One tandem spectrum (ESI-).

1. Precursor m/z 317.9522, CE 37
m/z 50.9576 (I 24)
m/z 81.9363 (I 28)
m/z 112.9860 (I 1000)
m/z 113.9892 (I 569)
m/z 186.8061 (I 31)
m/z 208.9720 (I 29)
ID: Reads as inorganic or metal-containing ion. tR 126 s.

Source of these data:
Sample origin: Mus musculus
MS platform: Thermo Q Exactive Plus Orbitrap
Genotype: GLS2 knockout
Treatment: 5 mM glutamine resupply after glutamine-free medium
Time: 60 min after glutamine
Material: primary hepatocytes
Run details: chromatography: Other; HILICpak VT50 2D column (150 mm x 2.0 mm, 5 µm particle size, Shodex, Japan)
Project: GLS2KO vs WT mouse hepatocytes
